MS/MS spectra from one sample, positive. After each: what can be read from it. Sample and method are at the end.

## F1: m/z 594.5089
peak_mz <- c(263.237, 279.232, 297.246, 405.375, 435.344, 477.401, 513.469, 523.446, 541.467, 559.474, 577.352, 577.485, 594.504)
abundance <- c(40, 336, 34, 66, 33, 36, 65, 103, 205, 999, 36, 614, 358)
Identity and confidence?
Likely formula C36H64O5 ([M+NH4]+, ion C36H68NO5+). Estimated probability 0.85. Observed at 210 s.
Peak assignments: 279.232 C18H31O2+; 405.375 C27H49O2+; 513.469 C35H61O2+; 559.474 C36H63O4+; 577.485 C36H65O5+; 594.504 C36H68NO5+ precursor

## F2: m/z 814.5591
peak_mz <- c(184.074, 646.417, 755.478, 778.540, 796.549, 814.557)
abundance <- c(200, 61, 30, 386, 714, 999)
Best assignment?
Tentative composition C44H81NO10P+. Estimated probability 0.83. Observed at 210 s.
Peak assignments: 184.074 C5H15NO4P+; 778.540 C44H77NO8P+; 796.549 C44H79NO9P+; 814.557 C44H81NO10P+ precursor

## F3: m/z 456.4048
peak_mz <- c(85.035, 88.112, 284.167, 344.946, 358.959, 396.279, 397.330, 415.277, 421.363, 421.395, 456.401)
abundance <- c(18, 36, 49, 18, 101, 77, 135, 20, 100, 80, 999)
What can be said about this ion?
Neutral losses: C3H9N to 397.330. By mass alone: 88.112 C5H14N+. Observed at 212 s.

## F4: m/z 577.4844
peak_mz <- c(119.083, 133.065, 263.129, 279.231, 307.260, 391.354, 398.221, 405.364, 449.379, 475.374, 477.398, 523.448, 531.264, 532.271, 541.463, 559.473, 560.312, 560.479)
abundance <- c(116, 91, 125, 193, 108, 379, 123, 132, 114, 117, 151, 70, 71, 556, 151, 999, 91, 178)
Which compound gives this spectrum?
Tentative composition C36H65O5+. Estimated probability 0.78. Observed at 212 s.
Peak assignments: 133.065 C9H9O+; 263.129 C15H19O4+; 279.231 C18H31O2+; 477.398 C30H53O4+; 541.463 C36H61O3+; 559.473 C36H63O4+

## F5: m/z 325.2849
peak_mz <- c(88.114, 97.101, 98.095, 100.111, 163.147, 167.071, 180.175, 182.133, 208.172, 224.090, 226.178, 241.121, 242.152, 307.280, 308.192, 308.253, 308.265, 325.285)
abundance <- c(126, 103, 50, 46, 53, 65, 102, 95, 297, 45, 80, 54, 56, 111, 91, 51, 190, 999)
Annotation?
Tentative composition C19H37N2O2+. Observed at 214 s.

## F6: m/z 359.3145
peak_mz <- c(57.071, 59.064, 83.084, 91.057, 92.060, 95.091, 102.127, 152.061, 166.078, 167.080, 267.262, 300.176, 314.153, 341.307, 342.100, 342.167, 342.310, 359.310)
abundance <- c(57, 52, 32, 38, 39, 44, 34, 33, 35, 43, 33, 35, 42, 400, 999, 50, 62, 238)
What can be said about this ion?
Tentative composition C21H43O4+. This scan alone may not settle the call. Observed at 214 s.

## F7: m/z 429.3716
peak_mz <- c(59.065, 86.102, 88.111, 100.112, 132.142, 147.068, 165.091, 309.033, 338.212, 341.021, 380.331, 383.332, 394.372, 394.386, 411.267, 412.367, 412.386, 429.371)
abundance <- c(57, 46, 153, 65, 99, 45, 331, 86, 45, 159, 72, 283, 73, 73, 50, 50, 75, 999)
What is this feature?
Tentative composition C29H49O2+. This scan alone may not settle the call. Observed at 215 s.

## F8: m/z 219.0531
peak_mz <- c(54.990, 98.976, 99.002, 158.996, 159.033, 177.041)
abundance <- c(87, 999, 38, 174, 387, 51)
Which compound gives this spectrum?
Likely metal adduct ion. Estimated probability 0.60. Observed at 218 s.

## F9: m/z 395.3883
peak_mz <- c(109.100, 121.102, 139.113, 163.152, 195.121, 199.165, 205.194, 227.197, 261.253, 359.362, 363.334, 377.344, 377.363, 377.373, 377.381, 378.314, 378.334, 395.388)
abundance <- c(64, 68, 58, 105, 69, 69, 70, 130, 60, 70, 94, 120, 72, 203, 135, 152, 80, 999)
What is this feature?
Tentative composition C26H51O2+. Observed at 219 s.

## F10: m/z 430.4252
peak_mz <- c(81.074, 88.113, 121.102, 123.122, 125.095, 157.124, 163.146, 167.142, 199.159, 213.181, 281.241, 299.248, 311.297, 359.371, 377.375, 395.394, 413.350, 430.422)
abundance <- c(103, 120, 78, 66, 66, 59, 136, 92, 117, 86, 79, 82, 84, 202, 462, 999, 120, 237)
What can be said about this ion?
Composition C26H56NO3+; not identified further. This scan alone may not settle the call. Observed at 222 s.

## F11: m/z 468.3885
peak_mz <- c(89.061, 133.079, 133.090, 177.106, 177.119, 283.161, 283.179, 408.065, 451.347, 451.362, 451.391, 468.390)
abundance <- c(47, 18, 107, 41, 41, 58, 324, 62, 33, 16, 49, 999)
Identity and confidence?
Composition C24H54NO7+; not identified further. This scan alone may not settle the call. Observed at 223 s.

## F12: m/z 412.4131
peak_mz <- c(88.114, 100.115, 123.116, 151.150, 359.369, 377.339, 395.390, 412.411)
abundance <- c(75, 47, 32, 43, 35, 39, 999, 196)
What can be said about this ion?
Likely formula C26H50O2 ([M+NH4]+, ion C26H54NO2+). Estimated probability 0.80. Observed at 225 s.
Peak assignments: 151.150 C11H19+; 395.390 C26H51O2+; 412.411 C26H54NO2+ precursor

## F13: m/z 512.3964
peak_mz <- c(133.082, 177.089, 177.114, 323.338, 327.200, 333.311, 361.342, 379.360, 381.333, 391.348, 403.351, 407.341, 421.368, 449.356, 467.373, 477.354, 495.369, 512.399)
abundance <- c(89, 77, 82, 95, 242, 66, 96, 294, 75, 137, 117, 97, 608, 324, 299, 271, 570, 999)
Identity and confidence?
Neutral losses: NH3 to 495.369, CH3NO to 467.373. Observed at 227 s.

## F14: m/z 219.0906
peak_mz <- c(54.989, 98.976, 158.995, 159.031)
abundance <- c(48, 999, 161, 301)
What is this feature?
Likely metal adduct ion. Estimated probability 0.71. Observed at 231 s.

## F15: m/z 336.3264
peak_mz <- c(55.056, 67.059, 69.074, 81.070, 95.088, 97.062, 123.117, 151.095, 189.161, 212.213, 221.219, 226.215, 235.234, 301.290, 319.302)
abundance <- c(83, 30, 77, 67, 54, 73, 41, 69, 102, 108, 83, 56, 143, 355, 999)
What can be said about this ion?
Formula candidates: C22H42NO+ (45% of fragment height). Top candidate: [M+H]+ of C22H41NO. Assuming C22H42NO+: main product ions: 319.302 C22H39O+, 301.290 C22H37+, 123.117 C9H15+, 81.070 C6H9+. Neutral losses: NH3 to 319.302, H2O + NH3 to 301.290. Observed at 232 s.

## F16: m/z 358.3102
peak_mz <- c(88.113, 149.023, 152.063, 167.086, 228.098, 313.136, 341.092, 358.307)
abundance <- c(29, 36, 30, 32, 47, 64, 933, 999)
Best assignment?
Composition C22H41NNaO+; not identified further. This ion alone may not settle the call. Observed at 232 s.

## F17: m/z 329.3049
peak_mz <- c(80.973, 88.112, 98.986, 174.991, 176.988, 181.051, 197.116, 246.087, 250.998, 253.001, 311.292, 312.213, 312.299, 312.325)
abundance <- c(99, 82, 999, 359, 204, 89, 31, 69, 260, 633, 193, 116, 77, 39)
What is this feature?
Likely formula C20H40O3 ([M+H]+, ion C20H41O3+). Some main peaks are unassigned, so the spectrum may be mixed. Observed at 234 s.

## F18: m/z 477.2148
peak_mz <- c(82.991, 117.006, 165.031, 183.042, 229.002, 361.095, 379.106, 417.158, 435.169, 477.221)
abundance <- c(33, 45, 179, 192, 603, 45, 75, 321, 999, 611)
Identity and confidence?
Tentative composition C22H39O7P2+. Estimated probability 0.74. Observed at 235 s.
Peak assignments: 165.031 C5H10O4P+; 229.002 C5H11O6P2+; 361.095 C15H23O6P2+; 379.106 C15H25O7P2+; 417.158 C19H31O6P2+; 435.169 C19H33O7P2+; 477.221 C22H39O7P2+ precursor

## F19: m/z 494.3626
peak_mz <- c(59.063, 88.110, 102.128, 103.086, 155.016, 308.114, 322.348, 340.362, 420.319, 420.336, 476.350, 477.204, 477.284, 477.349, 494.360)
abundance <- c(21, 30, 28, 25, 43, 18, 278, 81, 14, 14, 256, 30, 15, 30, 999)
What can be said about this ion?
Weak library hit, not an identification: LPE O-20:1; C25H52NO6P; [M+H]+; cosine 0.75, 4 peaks. Neutral losses: H2O to 476.350. By mass alone: 103.086 C4H11N2O+, 102.128 C6H16N+. Observed at 235 s.

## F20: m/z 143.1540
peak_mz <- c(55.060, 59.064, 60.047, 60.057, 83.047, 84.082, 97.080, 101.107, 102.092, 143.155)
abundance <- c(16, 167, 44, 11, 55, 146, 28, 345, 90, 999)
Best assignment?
Tentative composition C8H19N2+. This spectrum alone may not be enough to confirm it. Observed at 239 s.

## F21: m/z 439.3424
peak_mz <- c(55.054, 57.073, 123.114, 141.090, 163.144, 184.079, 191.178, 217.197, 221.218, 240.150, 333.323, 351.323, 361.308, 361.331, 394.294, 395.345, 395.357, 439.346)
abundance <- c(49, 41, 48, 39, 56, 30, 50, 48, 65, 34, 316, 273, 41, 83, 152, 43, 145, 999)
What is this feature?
Composition C26H47O5+; not identified further. This ion alone may not settle the call. Observed at 240 s.

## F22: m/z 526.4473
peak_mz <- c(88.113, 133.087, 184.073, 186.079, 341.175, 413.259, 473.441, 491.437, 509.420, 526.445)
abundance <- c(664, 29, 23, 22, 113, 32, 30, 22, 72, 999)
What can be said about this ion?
Formula candidates: C31H60NO5+ (56% of fragment height). Neutral losses: NH3 to 509.420. By mass alone: 88.113 C5H14N+. Observed at 240 s.

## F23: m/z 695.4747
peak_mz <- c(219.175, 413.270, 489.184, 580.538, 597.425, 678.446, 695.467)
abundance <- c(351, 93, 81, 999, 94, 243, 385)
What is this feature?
Tentative composition C40H63N4O6+. Observed at 241 s.

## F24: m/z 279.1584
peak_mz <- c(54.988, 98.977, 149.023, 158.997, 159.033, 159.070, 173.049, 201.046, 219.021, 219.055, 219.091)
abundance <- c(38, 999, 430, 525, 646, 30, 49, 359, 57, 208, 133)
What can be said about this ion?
Tentative composition C16H23O4+. Possibly formed in the source. Some main peaks are unassigned, so the spectrum may be mixed. Observed at 242 s.

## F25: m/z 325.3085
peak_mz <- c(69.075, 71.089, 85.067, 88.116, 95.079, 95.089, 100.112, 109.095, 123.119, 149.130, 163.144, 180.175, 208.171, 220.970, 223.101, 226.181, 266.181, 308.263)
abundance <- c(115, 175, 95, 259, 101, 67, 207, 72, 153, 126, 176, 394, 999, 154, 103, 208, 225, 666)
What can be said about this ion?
Tentative composition C21H41O2+. This scan alone may not settle the call. Observed at 242 s.

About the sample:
Method: positive mode
Run type: pooled QC
Study: Metabolomics Workbench ST000674 - GNPS - Bmal1-ethanol based diet and liver injury
Tags: Metabolomics Workbench, ST000674, MS analysis
